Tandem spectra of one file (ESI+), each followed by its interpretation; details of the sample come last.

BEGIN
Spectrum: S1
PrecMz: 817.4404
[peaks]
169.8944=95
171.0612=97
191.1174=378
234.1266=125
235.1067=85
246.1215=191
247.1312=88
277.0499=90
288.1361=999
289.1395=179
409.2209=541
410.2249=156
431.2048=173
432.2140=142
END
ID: Tentatively Cc1cc(C)cc(NC(=O)CCNC(=O)N2CC3CC(C2)c2cccc(=O)n2C3)c1 or a related isomer (C23H28N4O3, [2M+H]+). Another ion of the same compound would help confirm this. Confidence 0.51. RT 4.3 min.
Peak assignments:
  191.1174 C11H15N2O+

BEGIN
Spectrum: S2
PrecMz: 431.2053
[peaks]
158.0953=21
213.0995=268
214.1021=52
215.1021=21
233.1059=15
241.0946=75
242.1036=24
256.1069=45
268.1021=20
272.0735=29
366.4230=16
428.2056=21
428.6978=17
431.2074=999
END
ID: Tentatively Cc1cc(C)cc(NC(=O)CCNC(=O)N2CC3CC(C2)c2cccc(=O)n2C3)c1 or a related isomer (C23H28N4O3, [M+Na]+). Another ion of the same compound would help confirm this. Confidence 0.66. RT 4.3 min.
Peak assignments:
  241.0946 C12H14N2NaO2+
  431.2074 C23H28N4NaO3+ (precursor)

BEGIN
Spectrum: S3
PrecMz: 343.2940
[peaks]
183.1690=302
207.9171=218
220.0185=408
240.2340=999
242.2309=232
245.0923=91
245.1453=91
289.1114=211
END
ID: Best ion formula, uncertain: C19H39N2O3+. Some main peaks are unassigned, so the spectrum may be mixed. RT 4.9 min.

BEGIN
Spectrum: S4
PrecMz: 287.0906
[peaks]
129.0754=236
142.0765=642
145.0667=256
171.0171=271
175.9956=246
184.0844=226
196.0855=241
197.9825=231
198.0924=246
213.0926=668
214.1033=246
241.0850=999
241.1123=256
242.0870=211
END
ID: Likely formula C16H14O5 ([M+H]+, ion C16H15O5+). Some main peaks are unassigned, so the spectrum may be mixed. RT 4.9 min.

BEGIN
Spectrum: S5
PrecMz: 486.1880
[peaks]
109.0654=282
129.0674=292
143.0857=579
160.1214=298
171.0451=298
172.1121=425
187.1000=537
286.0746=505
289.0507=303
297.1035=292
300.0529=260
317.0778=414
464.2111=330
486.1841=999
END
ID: Best ion formula, uncertain: C27H29NNaO6+. Another ion of the same compound would help confirm this. Confidence 0.69. RT 5.3 min.
Peak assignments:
  109.0654 C7H9O+
  143.0857 C11H11+
  171.0451 C11H7O2+
  286.0746 C15H12NO5+
  300.0529 C15H10NO6+
  317.0778 C18H14NaO4+

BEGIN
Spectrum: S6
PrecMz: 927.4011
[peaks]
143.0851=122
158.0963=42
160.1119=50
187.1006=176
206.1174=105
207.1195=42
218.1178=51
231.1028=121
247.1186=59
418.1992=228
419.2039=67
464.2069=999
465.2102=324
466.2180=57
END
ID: Best ion formula, uncertain: C54H59N2O12+. Another ion of the same compound would help confirm this. Confidence 0.70. RT 5.3 min.
Peak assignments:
  143.0851 C11H11+
  158.0963 C11H12N+
  160.1119 C11H14N+
  206.1174 C12H16NO2+
  218.1178 C13H16NO2+
  231.1028 C14H15O3+
  247.1186 C11H19O6+
  466.2180 C34H28NO+

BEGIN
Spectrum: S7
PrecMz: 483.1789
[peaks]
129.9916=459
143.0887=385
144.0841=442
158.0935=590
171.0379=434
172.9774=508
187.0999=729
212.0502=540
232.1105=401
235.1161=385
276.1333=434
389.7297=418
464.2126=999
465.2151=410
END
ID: Best ion formula, uncertain: C28H28NaO6+. Another ion of the same compound would help confirm this. Some main peaks are unassigned, so the spectrum may be mixed. RT 5.3 min.

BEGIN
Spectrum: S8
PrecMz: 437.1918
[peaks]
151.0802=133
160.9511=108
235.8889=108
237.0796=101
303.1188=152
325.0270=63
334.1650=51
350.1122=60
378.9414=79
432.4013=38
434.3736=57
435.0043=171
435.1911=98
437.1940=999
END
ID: Best ion formula, uncertain: C24H30NaO6+. A better scan would help confirm this. RT 5.3 min.

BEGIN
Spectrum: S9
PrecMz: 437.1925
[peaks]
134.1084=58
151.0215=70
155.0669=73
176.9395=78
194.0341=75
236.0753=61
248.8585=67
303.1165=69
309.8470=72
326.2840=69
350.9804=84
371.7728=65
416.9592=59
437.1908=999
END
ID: Best ion formula, uncertain: C24H30NaO6+. A better scan would help confirm this. RT 5.4 min.

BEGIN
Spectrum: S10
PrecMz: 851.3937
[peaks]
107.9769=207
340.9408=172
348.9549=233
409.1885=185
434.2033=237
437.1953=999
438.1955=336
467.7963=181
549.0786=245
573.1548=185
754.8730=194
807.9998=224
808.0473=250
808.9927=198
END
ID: Best ion formula, uncertain: C48H60NaO12+. A better scan would help confirm this. Some main peaks are unassigned, so the spectrum may be mixed. RT 5.4 min.

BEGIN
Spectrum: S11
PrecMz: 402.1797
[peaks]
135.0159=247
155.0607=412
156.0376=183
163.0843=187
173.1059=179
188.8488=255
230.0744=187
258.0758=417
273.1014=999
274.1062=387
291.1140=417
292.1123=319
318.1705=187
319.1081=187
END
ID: [M+H]+ of C24H23N3O3; probably COc1ccccc1-c1nc(C(=O)NCC2CCCO2)cc2c1[nH]c1ccccc12 or a near isomer. Confidence 0.75. RT 5.4 min.
Peak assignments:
  155.0607 C10H7N2+
  230.0744 C15H8N3+
  273.1014 C18H13N2O+
  291.1140 C18H15N2O2+
  319.1081 C19H15N2O3+ (C5H9N lost)
Possible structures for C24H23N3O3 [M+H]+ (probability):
  COc1ccccc1-c1nc(C(=O)NCC2CCCO2)cc2c1[nH]c1ccccc12, p=0.21
  COc1ccccc1-c1[nH]c(C(=O)NCC2CCCO2)cc2c3ccccc3nc1-2, p=0.13
  COc1ccc(-c2[nH]c(C(=O)NCC3CCCO3)cc3c4ccccc4nc2-3)cc1, p=0.10
  COc1cccc(-c2[nH]c(C(=O)NCC3CCCO3)cc3c4ccccc4nc2-3)c1, p=0.07
  other, p=0.49

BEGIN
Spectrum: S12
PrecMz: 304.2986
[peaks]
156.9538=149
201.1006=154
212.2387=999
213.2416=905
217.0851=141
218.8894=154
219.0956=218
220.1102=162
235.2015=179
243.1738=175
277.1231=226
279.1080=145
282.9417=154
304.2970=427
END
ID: Tentatively Benzododecinium, CCCCCCCCCCCC[N+](C)(C)Cc1ccccc1 or a related isomer (C21H38N, [M]+). Some main peaks are unassigned, so the spectrum may be mixed. RT 5.6 min.

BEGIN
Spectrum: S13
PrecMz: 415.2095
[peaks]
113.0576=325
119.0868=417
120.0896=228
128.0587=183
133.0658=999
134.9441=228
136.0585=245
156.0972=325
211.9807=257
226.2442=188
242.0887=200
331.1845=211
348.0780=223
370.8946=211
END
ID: Best ion formula, uncertain: C24H31O6+. A better scan would help confirm this. Some main peaks are unassigned, so the spectrum may be mixed. RT 5.6 min.

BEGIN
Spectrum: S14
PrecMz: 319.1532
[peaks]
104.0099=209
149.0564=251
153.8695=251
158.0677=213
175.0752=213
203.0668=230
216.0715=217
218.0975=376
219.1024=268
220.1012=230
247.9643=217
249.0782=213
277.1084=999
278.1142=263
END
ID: Best ion formula, uncertain: C18H23O5+. Some main peaks are unassigned, so the spectrum may be mixed. RT 5.8 min.

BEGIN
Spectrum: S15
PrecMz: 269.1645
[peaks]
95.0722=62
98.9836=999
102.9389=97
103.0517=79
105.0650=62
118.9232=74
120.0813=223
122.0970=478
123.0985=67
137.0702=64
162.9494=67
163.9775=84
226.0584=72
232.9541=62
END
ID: Best ion formula, uncertain: C17H21N2O+. A better scan would help confirm this. Some main peaks are unassigned, so the spectrum may be mixed. RT 5.8 min.

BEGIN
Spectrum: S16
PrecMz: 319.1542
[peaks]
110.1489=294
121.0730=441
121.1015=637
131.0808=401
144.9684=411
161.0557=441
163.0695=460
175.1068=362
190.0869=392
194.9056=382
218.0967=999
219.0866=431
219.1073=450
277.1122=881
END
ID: Best ion formula, uncertain: C18H23O5+. A better scan would help confirm this. Some main peaks are unassigned, so the spectrum may be mixed. RT 5.8 min.

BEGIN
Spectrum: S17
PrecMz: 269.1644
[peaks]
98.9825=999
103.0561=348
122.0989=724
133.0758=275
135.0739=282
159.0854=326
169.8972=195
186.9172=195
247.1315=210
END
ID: Best ion formula, uncertain: C17H21N2O+. A better scan would help confirm this. Some main peaks are unassigned, so the spectrum may be mixed. RT 5.9 min.

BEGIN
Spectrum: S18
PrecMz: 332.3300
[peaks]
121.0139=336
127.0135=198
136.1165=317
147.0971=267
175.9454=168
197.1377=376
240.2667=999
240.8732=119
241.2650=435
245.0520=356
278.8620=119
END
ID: Tentatively Benzyl-dimethyl-tetradecylammonium, CCCCCCCCCCCCCC[N+](C)(C)Cc1ccccc1 or a related isomer (C23H42N, [M]+). Some main peaks are unassigned, so the spectrum may be mixed. RT 6.0 min.

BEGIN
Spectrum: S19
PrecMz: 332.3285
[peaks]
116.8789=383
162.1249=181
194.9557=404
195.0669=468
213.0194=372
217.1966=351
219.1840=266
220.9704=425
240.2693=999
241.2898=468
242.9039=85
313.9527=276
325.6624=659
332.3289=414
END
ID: Tentatively Benzyl-dimethyl-tetradecylammonium, CCCCCCCCCCCCCC[N+](C)(C)Cc1ccccc1 or a related isomer (C23H42N, [M]+). Some main peaks are unassigned, so the spectrum may be mixed. RT 6.0 min.

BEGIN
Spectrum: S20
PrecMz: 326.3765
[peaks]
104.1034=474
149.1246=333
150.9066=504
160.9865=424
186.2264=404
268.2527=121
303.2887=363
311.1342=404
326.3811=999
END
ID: Best ion formula, uncertain: C22H48N+. A better scan would help confirm this. Some main peaks are unassigned, so the spectrum may be mixed. RT 6.3 min.

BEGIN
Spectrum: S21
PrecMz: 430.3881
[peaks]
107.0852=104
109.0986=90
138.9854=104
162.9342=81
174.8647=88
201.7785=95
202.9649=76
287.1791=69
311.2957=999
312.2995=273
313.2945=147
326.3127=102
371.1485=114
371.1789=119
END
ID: Best ion formula, uncertain: C25H52NO4+. Confidence 0.62. RT 6.3 min.
Peak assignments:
  107.0852 C8H11+
  311.2957 C20H39O2+

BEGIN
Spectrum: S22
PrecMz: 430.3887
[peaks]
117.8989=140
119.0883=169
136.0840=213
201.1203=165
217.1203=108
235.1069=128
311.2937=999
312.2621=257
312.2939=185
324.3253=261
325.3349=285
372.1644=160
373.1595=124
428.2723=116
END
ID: Best ion formula, uncertain: C25H52NO4+. Confidence 0.72. RT 6.3 min.
Peak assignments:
  311.2937 C20H39O2+
  312.2939 C19H38NO2+
  324.3253 C21H42NO+

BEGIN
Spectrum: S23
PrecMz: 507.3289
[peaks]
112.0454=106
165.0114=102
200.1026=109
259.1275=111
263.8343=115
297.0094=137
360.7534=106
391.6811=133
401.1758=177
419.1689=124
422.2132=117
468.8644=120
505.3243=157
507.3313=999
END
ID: Best ion formula, uncertain: C29H47O7+. A better scan would help confirm this. Some main peaks are unassigned, so the spectrum may be mixed. RT 6.3 min.

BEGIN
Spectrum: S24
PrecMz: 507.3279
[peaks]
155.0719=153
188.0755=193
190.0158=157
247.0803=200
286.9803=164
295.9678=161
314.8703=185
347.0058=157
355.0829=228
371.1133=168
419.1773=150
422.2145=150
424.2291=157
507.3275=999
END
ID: Best ion formula, uncertain: C29H47O7+. A better scan would help confirm this. Some main peaks are unassigned, so the spectrum may be mixed. RT 6.4 min.

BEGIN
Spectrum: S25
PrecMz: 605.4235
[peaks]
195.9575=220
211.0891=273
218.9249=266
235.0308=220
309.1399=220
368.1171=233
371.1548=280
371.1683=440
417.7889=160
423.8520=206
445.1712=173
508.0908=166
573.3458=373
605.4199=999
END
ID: Best ion formula, uncertain: C30H62NaO10+. Another ion of the same compound would help confirm this. Some main peaks are unassigned, so the spectrum may be mixed. RT 6.4 min.

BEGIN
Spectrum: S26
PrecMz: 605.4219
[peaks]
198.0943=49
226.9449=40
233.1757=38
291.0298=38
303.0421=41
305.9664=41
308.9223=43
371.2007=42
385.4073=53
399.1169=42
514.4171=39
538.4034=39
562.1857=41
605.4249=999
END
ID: Best ion formula, uncertain: C30H62NaO10+. Another ion of the same compound would help confirm this. RT 6.4 min.

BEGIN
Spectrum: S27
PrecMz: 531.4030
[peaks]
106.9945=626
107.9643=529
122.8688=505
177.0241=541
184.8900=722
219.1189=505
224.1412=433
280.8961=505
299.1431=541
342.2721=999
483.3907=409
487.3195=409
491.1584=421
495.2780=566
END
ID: Best ion formula, uncertain: C33H55O5+. A better scan would help confirm this. Some main peaks are unassigned, so the spectrum may be mixed. RT 7.0 min.

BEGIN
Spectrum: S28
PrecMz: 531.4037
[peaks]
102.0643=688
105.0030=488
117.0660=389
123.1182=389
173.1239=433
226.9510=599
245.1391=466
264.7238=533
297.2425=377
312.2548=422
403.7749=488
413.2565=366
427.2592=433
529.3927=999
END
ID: Best ion formula, uncertain: C33H55O5+. Some main peaks are unassigned, so the spectrum may be mixed. RT 7.1 min.

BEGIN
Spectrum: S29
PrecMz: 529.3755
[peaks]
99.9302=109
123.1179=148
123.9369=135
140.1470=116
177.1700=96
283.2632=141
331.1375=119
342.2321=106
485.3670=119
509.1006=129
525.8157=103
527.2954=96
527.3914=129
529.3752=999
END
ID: Low-mass fragments fit 123.1179 C9H15+. No formula scored well. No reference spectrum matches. RT 7.5 min.

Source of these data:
MS platform: maXis
Method: Bruker maXis qTOF, positive ESI, C18 reversed phase LC-MS/MS
Run type: standard
Material: natural product library compound MLS001142920
Study: NIH Natural Products Library
